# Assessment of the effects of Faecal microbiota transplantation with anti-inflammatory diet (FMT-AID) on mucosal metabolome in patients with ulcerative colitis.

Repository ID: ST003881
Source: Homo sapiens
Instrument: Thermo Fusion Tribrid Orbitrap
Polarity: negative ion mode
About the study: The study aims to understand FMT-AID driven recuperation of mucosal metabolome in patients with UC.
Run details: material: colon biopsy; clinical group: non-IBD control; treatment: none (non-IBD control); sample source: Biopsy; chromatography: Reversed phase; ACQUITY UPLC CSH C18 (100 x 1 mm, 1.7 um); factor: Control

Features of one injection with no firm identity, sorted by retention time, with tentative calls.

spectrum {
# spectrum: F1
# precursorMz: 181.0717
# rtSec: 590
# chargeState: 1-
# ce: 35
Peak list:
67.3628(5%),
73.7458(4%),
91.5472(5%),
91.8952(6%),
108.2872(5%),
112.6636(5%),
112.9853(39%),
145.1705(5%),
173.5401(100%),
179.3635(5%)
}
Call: Best ion formula, uncertain: C6H13O6-. Some main peaks are unassigned, so the spectrum may be mixed.

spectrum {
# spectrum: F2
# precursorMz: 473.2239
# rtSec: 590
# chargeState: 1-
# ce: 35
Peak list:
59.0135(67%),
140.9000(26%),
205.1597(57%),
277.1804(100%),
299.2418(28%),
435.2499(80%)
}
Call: Ion C23H36ClN2O6-, likely [M+Cl]- of C23H36N2O6; structure open. The selected precursor is its M+2 isotope peak.

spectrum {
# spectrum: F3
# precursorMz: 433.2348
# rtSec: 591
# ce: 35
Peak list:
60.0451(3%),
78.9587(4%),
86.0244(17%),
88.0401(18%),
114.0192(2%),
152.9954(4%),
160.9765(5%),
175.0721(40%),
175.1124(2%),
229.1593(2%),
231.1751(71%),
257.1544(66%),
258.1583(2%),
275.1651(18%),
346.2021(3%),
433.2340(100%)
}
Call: Best ion formula, uncertain: C23H33N2O6-.
Fragment ions: 433.2340 = C23H33N2O6- precursor | 275.1651 = C17H23O3- loss of C6H10N2O3 | 257.1544 = C17H21O2- loss of C6H12N2O4 | 231.1751 = C16H23O- | 175.0721 = C6H11N2O4- | 88.0401 = C3H6NO2- | 86.0244 = C3H4NO2- | 60.0451 = C2H6NO-

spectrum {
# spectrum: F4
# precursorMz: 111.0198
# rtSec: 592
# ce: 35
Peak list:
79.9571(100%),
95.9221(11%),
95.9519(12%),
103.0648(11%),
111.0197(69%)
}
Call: Reads as inorganic or metal-containing ion.

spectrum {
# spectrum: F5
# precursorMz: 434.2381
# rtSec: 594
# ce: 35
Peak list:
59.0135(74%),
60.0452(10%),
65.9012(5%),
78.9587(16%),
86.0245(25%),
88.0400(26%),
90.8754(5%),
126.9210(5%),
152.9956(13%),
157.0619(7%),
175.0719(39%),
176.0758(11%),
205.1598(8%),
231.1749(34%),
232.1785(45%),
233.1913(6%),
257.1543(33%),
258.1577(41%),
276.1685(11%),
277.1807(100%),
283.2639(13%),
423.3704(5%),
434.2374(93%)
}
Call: Ion C23H33N2O6-, likely [M-H]- of C23H34N2O6; structure open. The selected precursor is its M+1 isotope peak.

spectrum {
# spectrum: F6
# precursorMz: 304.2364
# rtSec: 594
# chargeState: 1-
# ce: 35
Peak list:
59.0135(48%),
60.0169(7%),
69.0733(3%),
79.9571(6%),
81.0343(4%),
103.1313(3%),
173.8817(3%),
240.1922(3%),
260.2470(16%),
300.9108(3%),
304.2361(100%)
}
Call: Likely the lipid FA 20:4 (C20H32O2, [M-H]-). The selected precursor is its M+1 isotope peak.

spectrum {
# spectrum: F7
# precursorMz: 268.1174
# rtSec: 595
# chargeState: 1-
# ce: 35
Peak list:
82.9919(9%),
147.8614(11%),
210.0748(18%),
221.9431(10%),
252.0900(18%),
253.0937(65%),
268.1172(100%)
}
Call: Ion formula C16H15N2O2-; adduct and structure open. The selected precursor is its M+1 isotope peak.

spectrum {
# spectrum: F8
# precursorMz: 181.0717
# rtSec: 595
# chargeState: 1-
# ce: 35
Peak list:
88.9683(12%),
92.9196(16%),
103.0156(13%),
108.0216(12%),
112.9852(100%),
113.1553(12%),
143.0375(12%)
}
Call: Best ion formula, uncertain: C6H13O6-. This scan alone may not settle the call. Some main peaks are unassigned, so the spectrum may be mixed.

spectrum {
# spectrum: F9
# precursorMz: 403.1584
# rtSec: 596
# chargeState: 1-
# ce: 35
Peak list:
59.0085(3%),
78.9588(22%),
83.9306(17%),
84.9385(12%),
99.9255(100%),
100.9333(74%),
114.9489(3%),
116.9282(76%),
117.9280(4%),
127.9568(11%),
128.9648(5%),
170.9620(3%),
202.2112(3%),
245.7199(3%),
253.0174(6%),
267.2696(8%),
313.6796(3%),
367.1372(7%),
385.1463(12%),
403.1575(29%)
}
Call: Probably not a sample metabolite as such: iron adduct ion, FeC18H34NO3Cl-.

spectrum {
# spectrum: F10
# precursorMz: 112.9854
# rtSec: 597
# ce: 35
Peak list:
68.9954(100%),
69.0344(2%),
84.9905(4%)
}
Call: [M-H]- of C2HF3O2, probably Trifluoroacetic acid, O=C(O)C(F)(F)F.
Candidates for C2HF3O2 [M-H]-, with the chance of each: Trifluoroacetic acid, O=C(O)C(F)(F)F, p=0.81 | not listed, p=0.19
Fragment ions: 84.9905 = CF3O- loss of CO | 68.9954 = CF3- loss of CO2

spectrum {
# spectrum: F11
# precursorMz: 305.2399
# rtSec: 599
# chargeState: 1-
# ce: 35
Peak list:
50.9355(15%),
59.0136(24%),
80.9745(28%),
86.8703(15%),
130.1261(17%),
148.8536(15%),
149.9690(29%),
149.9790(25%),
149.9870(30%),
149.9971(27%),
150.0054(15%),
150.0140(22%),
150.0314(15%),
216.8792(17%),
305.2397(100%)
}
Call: Best ion formula, uncertain: C20H31O2-. The selected precursor is its M+2 isotope peak.

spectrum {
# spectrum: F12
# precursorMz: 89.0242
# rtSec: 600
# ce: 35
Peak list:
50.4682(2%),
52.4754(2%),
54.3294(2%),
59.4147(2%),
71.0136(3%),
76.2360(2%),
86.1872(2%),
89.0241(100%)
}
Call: Ion formula C3H5O3-; adduct and structure open. This scan alone may not settle the call.

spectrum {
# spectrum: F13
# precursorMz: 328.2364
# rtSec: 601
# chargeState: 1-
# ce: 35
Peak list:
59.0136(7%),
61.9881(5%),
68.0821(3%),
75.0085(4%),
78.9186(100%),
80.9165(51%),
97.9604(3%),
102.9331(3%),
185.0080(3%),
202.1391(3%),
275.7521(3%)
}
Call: Ion formula C22H31O2-; adduct and structure open. The selected precursor is its M+1 isotope peak. The spectrum may be mixed.

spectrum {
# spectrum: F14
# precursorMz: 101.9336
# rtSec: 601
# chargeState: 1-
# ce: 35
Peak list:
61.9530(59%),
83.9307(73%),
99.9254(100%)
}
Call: Reads as inorganic or metal-containing ion. This scan alone may not settle the call.

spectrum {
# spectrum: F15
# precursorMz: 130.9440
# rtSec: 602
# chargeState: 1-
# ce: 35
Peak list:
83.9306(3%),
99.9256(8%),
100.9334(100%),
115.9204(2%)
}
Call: Reads as inorganic or metal-containing ion.

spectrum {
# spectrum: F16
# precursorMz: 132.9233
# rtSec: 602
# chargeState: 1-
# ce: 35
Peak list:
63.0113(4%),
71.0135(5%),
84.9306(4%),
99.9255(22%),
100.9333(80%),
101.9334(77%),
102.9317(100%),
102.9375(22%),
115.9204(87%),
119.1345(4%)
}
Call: Reads as inorganic or metal-containing ion.
